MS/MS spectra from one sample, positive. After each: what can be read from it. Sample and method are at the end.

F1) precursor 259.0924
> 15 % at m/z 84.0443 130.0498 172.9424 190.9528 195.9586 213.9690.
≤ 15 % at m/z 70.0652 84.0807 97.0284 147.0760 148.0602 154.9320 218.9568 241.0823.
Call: Composition C10H15N2O6+; not identified further. Much of the strong signal is not assigned to this ion. RT = 0.4 min

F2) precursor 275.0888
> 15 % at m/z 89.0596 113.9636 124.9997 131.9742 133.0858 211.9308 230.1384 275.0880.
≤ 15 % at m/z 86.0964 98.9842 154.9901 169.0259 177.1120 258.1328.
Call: Precursor loses H3PO4 to 177.1120. Low-mass fragments fit 133.0858 C6H13O3+, 89.0596 C4H9O2+, 86.0964 C5H12N+. Often a marker: 133.0858 (polyethylene glycol unit), 89.0596 (polyethylene glycol unit); isomers are possible. RT = 0.4 min

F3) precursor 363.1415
> 15 % at m/z 89.0596 [C4H9O2+] 124.9997 [C2H6O4P+] 133.0858 [C6H13O3+] 167.0700 [C9H11O3+] 169.0258 [C4H10O5P+] 363.1405 [C12H28O10P+ (precursor)].
≤ 15 % at m/z 87.0439 [C4H7O2+] 98.9840 [H4O4P+] 123.0439 [C7H7O2+] 177.1121 [C8H17O4+] 187.0367 [C4H12O6P+] 213.0521 [C6H14O6P+] 231.0623 [C6H16O7P+] 319.1145 [C10H24O9P+ (C2H4O lost)].
Call: [M+H]+ of C12H27O10P; a weak lead is hexaethylene glycol monophosphate, O=P(O)(O)OCCOCCOCCOCCOCCOCCO or something close to it. (p = 0.50). RT = 0.5 min.
Ranked candidates for C12H27O10P [M+H]+: hexaethylene glycol monophosphate, O=P(O)(O)OCCOCCOCCOCCOCCOCCO 15% | bis[2-[2-(2-hydroxyethoxy)ethoxy]ethyl] hydrogen phosphate, O=P(O)(OCCOCCOCCO)OCCOCCOCCO 14% | other 71%

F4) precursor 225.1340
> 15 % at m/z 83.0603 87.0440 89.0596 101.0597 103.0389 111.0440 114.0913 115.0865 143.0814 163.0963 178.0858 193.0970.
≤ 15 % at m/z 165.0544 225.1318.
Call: Formula candidates: C10H17N4O2+ (70% of fragment height). Low-mass fragments fit 163.0963 C7H15O4+, 143.0814 C6H11N2O2+, 115.0865 C5H11N2O+, 114.0913 C6H12NO+, 89.0596 C4H9O2+, 83.0603 C4H7N2+. Often a marker: 89.0596 (polyethylene glycol unit); isomers are possible. RT = 0.5 min

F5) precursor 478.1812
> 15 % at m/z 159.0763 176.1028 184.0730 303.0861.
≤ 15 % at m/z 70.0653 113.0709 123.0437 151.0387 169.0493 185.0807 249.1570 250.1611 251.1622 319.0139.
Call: Formula candidates: C22H28N3O9+ (88% of fragment height). Low-mass fragments fit 169.0493 C8H9O4+, 159.0763 C6H11N2O3+, 123.0437 C7H7O2+, 113.0709 C5H9N2O+, 70.0653 C4H8N+. RT = 0.9 min

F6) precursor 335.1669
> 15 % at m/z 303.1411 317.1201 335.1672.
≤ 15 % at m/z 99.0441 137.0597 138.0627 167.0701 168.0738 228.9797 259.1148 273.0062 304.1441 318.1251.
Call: Precursor loses CH4O to 303.1411. Low-mass fragments fit 167.0701 C9H11O3+, 137.0597 C8H9O2+. RT = 1.2 min

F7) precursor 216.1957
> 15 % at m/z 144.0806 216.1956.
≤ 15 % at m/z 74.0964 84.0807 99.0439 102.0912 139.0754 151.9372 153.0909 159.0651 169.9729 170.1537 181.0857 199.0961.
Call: Precursor loses C2H6O to 170.1537. Low-mass fragments fit 170.1537 C10H20NO+, 102.0912 C5H12NO+, 84.0807 C5H10N+, 74.0964 C4H12N+. RT = 1.4 min

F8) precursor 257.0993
> 15 % at m/z 257.0995 [C10H18NaO6+ (precursor)].
≤ 15 % at m/z 81.0699 [C6H9+] 89.0597 [C4H9O2+] 95.0855 [C7H11+] 99.0438 [C5H7O2+] 109.0649 [C7H9O+] 111.0804 [C7H11O+] 179.1065 183.0991 [C8H16NaO3+ (C2H2O3 lost)] 193.1220 215.9788 233.0096 234.9512 239.1268.
Call: Ion C10H18NaO6+, likely [M+Na]+ of C10H18O6; structure open. This ion alone may not settle the call. (p = 0.80). RT = 1.5 min

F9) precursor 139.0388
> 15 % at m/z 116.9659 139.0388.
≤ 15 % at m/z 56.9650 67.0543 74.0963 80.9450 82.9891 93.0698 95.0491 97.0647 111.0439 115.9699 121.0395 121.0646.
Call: Composition C7H7O3+; not identified further. RT = 1.6 min

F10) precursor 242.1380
> 15 % at m/z 118.0861 [C5H12NO2+] 194.1174 [C11H16NO2+ (CH4O2 lost)] 242.1384 [C12H20NO4+ (precursor)].
≤ 15 % at m/z 93.0697 [C7H9+] 95.0491 [C6H7O+] 95.0853 [C7H11+] 99.0439 [C5H7O2+] 109.0647 [C7H9O+] 121.0647 [C8H9O+] 123.0803 [C8H11O+] 132.1018 [C6H14NO2+] 139.9821 159.9686 177.9793.
Call: Ion C12H20NO4+, likely [M+H]+ of C12H19NO4; structure open. (p = 0.77). RT = 1.8 min

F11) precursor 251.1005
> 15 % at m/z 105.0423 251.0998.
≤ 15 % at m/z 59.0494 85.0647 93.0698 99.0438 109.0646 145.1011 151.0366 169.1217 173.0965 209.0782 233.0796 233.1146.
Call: Precursor loses C6H10O4 to 105.0423. Low-mass fragments fit 109.0646 C7H9O+, 99.0438 C5H7O2+, 93.0698 C7H9+, 85.0647 C5H9O+, 59.0494 C3H7O+. RT = 2.5 min

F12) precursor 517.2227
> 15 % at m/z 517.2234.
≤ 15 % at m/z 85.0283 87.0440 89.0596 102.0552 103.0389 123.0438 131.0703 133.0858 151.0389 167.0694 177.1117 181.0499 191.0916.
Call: Formula candidates: C19H37N2O14+ (89% of fragment height). Low-mass fragments fit 133.0858 C6H13O3+, 131.0703 C6H11O3+, 123.0438 C7H7O2+, 103.0389 C4H7O3+, 102.0552 C4H8NO2+, 89.0596 C4H9O2+, 87.0440 C4H7O2+, 85.0283 C4H5O2+. Often a marker: 133.0858 (polyethylene glycol unit), 89.0596 (polyethylene glycol unit); isomers are possible. RT = 3.1 min

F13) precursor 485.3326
> 15 % at m/z 114.0913 [C6H12NO+] 227.1752 [C12H23N2O2+] 228.1591 [C12H22NO3+] 340.2589 [C18H34N3O3+] 341.2398 [C13H33N4O6+] 467.3211 [C24H43N4O5+ (H2O lost)] 485.3336 [C24H45N4O6+ (precursor)].
≤ 15 % at m/z 89.0596 123.0437 [C7H7O2+] 181.0493 [C9H9O4+] 209.1646 [C12H21N2O+] 244.2020 [C12H26N3O2+] 453.3431 468.3145.
Call: Ion C24H45N4O6+, likely [M+H]+ of C24H44N4O6; structure open. Class: Carboxylic acids and derivatives. (p = 0.89). RT = 3.1 min

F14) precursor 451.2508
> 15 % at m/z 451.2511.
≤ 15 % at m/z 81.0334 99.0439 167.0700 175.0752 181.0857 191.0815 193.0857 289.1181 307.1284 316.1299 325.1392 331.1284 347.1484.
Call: Composition C19H40NaO10+; not identified further. This ion alone may not settle the call. RT = 3.2 min

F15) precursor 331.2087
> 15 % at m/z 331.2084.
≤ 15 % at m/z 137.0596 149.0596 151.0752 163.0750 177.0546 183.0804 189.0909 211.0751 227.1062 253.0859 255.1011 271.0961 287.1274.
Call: Ion formula probably C15H32NaO6+. This ion alone may not settle the call. RT = 3.8 min

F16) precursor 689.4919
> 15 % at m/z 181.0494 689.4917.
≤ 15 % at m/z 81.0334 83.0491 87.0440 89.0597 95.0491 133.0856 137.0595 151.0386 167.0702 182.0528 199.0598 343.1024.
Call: Low-mass fragments fit 167.0702 C9H11O3+, 133.0856 C6H13O3+, 95.0491 C6H7O+, 89.0597 C4H9O2+, 87.0440 C4H7O2+, 83.0491 C5H7O+, 81.0334 C5H5O+. Often a marker: 89.0597 (polyethylene glycol unit); isomers are possible. RT = 3.9 min

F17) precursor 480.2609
> 15 % at m/z 85.0284 [C4H5O2+] 107.0490 [C7H7O+] 137.0597 [C8H9O2+] 189.1273 [C13H17O+] 283.1693 [C19H23O2+].
≤ 15 % at m/z 87.0440 [C4H7O2+] 89.0596 [C4H9O2+] 97.0284 [C5H5O2+] 123.1167 [C9H15+] 133.0647 [C9H9O+] 145.0495 [C6H9O4+] 147.0804 [C10H11O+] 151.1116 [C10H15O+] 284.1725.
Call: Likely OCC1OC(OC(CCCCc2ccc(O)cc2)CCc2ccc(O)cc2)C(O)C(O)C1O or a close isomer (C25H34O8, [M+NH4]+). Class: Diarylheptanoids. (p = 0.75). RT = 4.1 min.
Ranked candidates for C25H34O8 [M+NH4]+: OCC1OC(OC(CCCCc2ccc(O)cc2)CCc2ccc(O)cc2)C(O)C(O)C1O 75% | OCC1OC(Oc2ccc(CCCCC(O)CCc3ccc(O)cc3)cc2)C(O)C(O)C1O 7% | other 18%

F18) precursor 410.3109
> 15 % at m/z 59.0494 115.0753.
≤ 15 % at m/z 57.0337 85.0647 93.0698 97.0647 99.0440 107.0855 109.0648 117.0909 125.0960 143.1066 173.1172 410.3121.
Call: Formula candidates: C20H44NO7+ (100% of fragment height). If right, neutral C20H40O7, [M+NH4]+. Assuming C20H44NO7+: fragment formulas: 173.1172 C9H17O3+, 143.1066 C8H15O2+, 125.0960 C8H13O+, 117.0909 C6H13O2+, 115.0753 C6H11O2+, 109.0648 C7H9O+, 107.0855 C8H11+, 99.0440 C5H7O2+, 97.0647 C6H9O+, 93.0698 C7H9+, 85.0647 C5H9O+, 59.0494 C3H7O+, 57.0337 C3H5O+. RT = 4.2 min

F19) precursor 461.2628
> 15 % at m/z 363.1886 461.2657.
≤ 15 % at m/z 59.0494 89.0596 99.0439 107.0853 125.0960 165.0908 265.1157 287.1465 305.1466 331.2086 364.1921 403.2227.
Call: Low-mass fragments fit 125.0960 C8H13O+, 107.0853 C8H11+, 99.0439 C5H7O2+, 89.0596 C4H9O2+, 59.0494 C3H7O+. RT = 4.4 min

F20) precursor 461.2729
> 15 % at m/z 389.2505 [C18H38NaO7+ (C3H4O2 lost)] 461.2716 [C21H42NaO9+ (precursor)].
≤ 15 % at m/z 99.0419 [C3H8NaO2+] 107.0833 125.0937 [C6H14NaO+] 145.0986 163.1116 [C11H15O+] 217.1418 283.1530 313.1981 [C15H30NaO5+] 371.2401 [C18H36NaO6+ (C3H6O3 lost)] 390.2538 407.2426 443.2645.
Call: Ion C21H42NaO9+, likely [M+Na]+ of C21H42O9; structure open. A better scan would help confirm this. (p = 0.76). RT = 4.6 min.
Ranked candidates for C21H42O9 [M+Na]+: CC(O)COC(C)COC(C)COC(C)COC(C)COC(C)COC(C)C(=O)O (in silico) 6% | CC(O)COC(C)COC(C)COC(C)COC(C)COC(C)COCCC(=O)O 4% | CC(=O)COC(C)COC(CO)COC(C)COC(C)COC(C)COC(C)CO (in silico) 4% | other 86%

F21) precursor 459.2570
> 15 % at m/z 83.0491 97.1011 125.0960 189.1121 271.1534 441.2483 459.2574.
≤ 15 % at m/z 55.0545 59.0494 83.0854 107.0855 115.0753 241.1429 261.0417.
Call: Formula candidates: C23H39O9+ (90% of fragment height). Assuming C23H39O9+: fragments: 441.2483 C23H37O8+, 271.1534 C14H23O5+, 241.1429 C13H21O4+, 189.1121 C9H17O4+, 125.0960 C8H13O+, 115.0753 C6H11O2+, 107.0855 C8H11+, 97.1011 C7H13+, 83.0854 C6H11+, 83.0491 C5H7O+, 59.0494 C3H7O+, 55.0545 C4H7+. RT = 4.6 min

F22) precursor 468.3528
> 15 % at m/z 59.0494 [C3H7O+] 115.0753 [C6H11O2+] 117.0910 [C6H13O2+].
≤ 15 % at m/z 57.0337 [C3H5O+] 81.0698 [C6H9+] 89.0597 [C4H9O2+] 97.0648 [C6H9O+] 99.0440 [C5H7O2+] 123.0419 125.0959 [C8H13O+] 173.1169 [C9H17O3+] 175.1329 [C9H19O3+] 191.1274 [C9H19O4+] 468.3517 [C23H50NO8+ (precursor)].
Call: Ion formula probably C23H50NO8+. This ion alone may not settle the call. (p = 0.58). RT = 4.6 min

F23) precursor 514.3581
> 15 % at m/z 59.0494 [C3H7O+] 117.0909 [C6H13O2+] 131.0702 [C6H11O3+] 175.1327 [C9H19O3+].
≤ 15 % at m/z 57.0338 [C3H5O+] 89.0596 99.0440 99.0804 103.0753 [C5H11O2+] 115.0753 [C6H11O2+] 189.1120 [C9H17O4+] 233.1743 [C12H25O4+] 240.2320 [C15H30NO+] 247.1533.
Call: Ion C24H52NO10+, likely [M+NH4]+ of C24H48O10; structure open. (p = 0.89). RT = 4.8 min.
Ranked candidates for C24H48O10 [M+NH4]+: CC(O)COC(C)COC(C)COC(C)C(=O)OC(C)COC(C)COC(C)COC(C)CO 6% | CC(O)COC(C)COC(C)COC(C)COC(C)COC(C)COC(C)COC(C)C(=O)O (in silico) 5% | CC(O)COC(C)COC(C)COC(C)COC(C)COC(C)COC(C)COCCC(=O)O 4% | other 85%

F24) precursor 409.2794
> 15 % at m/z 59.0494 [C3H7O+] 87.0440 [C4H7O2+] 101.0597 [C5H9O2+] 115.0753 [C6H11O2+].
≤ 15 % at m/z 57.0338 [C3H5O+] 71.0492 [C4H7O+] 81.0698 [C6H9+] 89.0596 [C4H9O2+] 95.0855 [C7H11+] 97.0647 [C6H9O+] 99.0440 [C5H7O2+] 117.0909 [C6H13O2+] 125.0959 [C8H13O+] 240.1592.
Call: Ion formula probably C20H41O8+. (p = 0.60). RT = 4.9 min

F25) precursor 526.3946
> 15 % at m/z 59.0494 [C3H7O+] 97.0648 [C6H9O+] 115.0752 [C6H11O2+] 117.0908 [C6H13O2+].
≤ 15 % at m/z 57.0337 [C3H5O+] 69.0699 [C5H9+] 81.0699 [C6H9+] 89.0596 [C4H9O2+] 99.0804 [C6H11O+] 125.0961 [C8H13O+] 133.0858 [C6H13O3+] 173.1169 [C9H17O3+] 175.1327 [C9H19O3+] 526.3931 [C26H56NO9+ (precursor)].
Call: Ion formula probably C26H56NO9+. This ion alone may not settle the call. (p = 0.70). RT = 5.0 min

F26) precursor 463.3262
> 15 % at m/z 57.0337 [C3H5O+] 59.0494 [C3H7O+] 97.0647 [C6H9O+] 115.0752 [C6H11O2+].
≤ 15 % at m/z 69.0699 [C5H9+] 81.0698 [C6H9+] 87.0440 [C4H7O2+] 89.0596 [C4H9O2+] 125.0959 [C8H13O+] 133.0858 [C6H13O3+] 241.1428 [C13H21O4+] 245.1378 [C12H21O5+] 259.1539 [C13H23O5+] 429.2471.
Call: Ion formula probably C24H47O8+. (p = 0.61). RT = 5.0 min

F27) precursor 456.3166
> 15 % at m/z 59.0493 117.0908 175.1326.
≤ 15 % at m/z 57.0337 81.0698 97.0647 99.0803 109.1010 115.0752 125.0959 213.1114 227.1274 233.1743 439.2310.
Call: Formula candidates: C21H46NO9+ (97% of fragment height). If right, neutral C21H42O9, [M+NH4]+. Assuming C21H46NO9+: assigned ions: 233.1743 C12H25O4+, 175.1326 C9H19O3+, 117.0908 C6H13O2+, 115.0752 C6H11O2+, 99.0803 C6H11O+, 59.0493 C3H7O+, 57.0337 C3H5O+. RT = 5.0 min

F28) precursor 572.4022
> 15 % at m/z 59.0494 [C3H7O+] 117.0909 [C6H13O2+] 131.0702 [C6H11O3+] 189.1121 [C9H17O4+].
≤ 15 % at m/z 57.0338 [C3H5O+] 81.0699 87.0440 [C4H7O2+] 89.0596 [C4H9O2+] 99.0804 [C6H11O+] 103.0753 [C5H11O2+] 115.0753 [C6H11O2+] 125.0960 [C8H13O+] 175.1328 [C9H19O3+] 247.1537 [C12H23O5+].
Call: Ion formula probably C27H58NO11+. This spectrum alone may not be enough to confirm it. (p = 0.67). RT = 5.1 min

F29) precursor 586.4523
> 15 % at m/z 59.0494 [C3H7O+] 117.0909 [C6H13O2+] 175.1327 [C9H19O3+].
≤ 15 % at m/z 57.0338 [C3H5O+] 81.0699 89.0596 99.0803 101.0960 115.0753 [C6H11O2+] 131.0701 233.1745 [C12H25O4+] 291.2165 541.3940 [C27H57O10+ (C2H7N lost)] 586.4518 [C29H64NO10+ (precursor)].
Call: Ion C29H64NO10+, likely [M+NH4]+ of C29H60O10; structure open. Class: Organooxygen compounds. (p = 0.88). RT = 5.2 min.
Ranked candidates for C29H60O10 [M+NH4]+: CCOC(C)COC(C)COC(C)COC(C)COC(C)COC(C)COC(C)COC(C)COC(C)CO 45% | CCOCC(C)OCC(C)OCC(C)OCC(C)OCC(C)OCC(C)OCC(C)OCC(C)OCC(C)O 24% | other 31%

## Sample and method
Source given for the study: built environment
Mass spectrometer: Q Exactive
Extract: 50% ethanol
Setting: office building
Method: C18 positive ESI Q Exactive Plus
Surface location: floor_addIfOfficeOrLab
Material: linoleum surface swab
Title: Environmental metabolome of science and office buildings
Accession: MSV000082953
